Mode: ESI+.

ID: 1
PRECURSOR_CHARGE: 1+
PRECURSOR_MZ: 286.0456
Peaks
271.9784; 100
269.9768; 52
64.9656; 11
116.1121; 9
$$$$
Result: Reads as inorganic or metal-containing ion. A better scan would help confirm this. Retention 15.4 min.

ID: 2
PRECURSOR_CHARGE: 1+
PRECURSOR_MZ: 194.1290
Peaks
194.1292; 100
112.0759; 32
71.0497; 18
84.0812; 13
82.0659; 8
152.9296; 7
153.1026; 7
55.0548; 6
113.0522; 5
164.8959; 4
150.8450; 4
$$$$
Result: Likely formula C10H15N3O ([M+H]+, ion C10H16N3O+). Retention 15.4 min.
Peak formulas, by exact mass: m/z 55.0548 C4H7+; m/z 71.0497 C4H7O+; m/z 82.0659 C5H8N+; m/z 84.0812 C5H10N+; m/z 112.0759 C6H10NO+ (C4H6N2 lost); m/z 153.1026 C8H13N2O+ (C2H3N lost); m/z 194.1292 C10H16N3O+ (precursor)

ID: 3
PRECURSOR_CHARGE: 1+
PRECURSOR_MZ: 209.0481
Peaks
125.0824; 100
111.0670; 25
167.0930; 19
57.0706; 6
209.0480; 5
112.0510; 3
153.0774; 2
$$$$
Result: Low-mass fragments fit 111.0670 C4H7N4+. Retention 15.4 min.

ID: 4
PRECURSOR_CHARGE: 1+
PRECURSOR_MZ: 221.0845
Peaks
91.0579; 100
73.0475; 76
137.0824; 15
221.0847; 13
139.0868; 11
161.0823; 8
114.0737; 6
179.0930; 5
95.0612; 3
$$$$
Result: Reads as metal adduct ion. Retention 15.5 min.

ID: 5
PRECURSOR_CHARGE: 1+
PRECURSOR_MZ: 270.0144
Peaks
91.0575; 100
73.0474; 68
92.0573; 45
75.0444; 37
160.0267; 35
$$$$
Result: Reads as siloxane background ion. A better scan would help confirm this. Retention 15.5 min.

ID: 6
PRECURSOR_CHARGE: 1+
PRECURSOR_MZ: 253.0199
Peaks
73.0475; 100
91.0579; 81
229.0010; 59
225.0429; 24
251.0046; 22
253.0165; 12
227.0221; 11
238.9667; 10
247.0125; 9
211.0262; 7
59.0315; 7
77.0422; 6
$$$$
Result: Likely iron adduct ion: FeC7H17O4S+. Retention 15.5 min.

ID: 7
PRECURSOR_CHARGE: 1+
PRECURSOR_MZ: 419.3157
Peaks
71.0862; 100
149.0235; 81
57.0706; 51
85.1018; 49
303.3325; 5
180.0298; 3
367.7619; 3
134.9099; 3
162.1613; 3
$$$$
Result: Likely formula C26H42O4 ([M+H]+, ion C26H43O4+). Class: Benzene and substituted derivatives. Retention 15.5 min.
Peak formulas, by exact mass: m/z 57.0706 C4H9+; m/z 71.0862 C5H11+; m/z 85.1018 C6H13+; m/z 149.0235 C8H5O3+
Structure candidates for C26H42O4 [M+H]+, most likely first: 0.30 Diisononyl phthalate, CC(C)CCCCCCOC(=O)c1ccccc1C(=O)OCCCCCCC(C)C; 0.05 Bis(3,5,5-trimethylhexyl) phthalate, CC(CCOC(=O)c1ccccc1C(=O)OCCC(C)CC(C)(C)C)CC(C)(C)C; 0.03 bis(2,4-dimethylheptyl) benzene-1,2-dicarboxylate, CCCC(C)CC(C)COC(=O)c1ccccc1C(=O)OCC(C)CC(C)CCC; 0.62 other

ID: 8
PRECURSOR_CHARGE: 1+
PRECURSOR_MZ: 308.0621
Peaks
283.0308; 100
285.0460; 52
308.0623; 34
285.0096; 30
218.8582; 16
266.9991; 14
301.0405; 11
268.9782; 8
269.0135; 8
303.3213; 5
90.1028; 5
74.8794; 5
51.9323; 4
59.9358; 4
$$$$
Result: Reads as metal adduct ion. Retention 15.5 min.

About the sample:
Source given for the study: environmental samples
Mass spectrometer: Q Exactive HF
Preparation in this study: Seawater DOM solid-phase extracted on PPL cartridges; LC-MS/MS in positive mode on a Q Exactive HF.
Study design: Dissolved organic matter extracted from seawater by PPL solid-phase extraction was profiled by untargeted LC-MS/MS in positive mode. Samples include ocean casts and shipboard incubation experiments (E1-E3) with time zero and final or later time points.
Material: seawater dissolved organic matter
Extract: PPL solid-phase extraction
Setting: incubation experiment E2
Method: LC-MS/MS positive mode, Q Exactive HF
Dataset: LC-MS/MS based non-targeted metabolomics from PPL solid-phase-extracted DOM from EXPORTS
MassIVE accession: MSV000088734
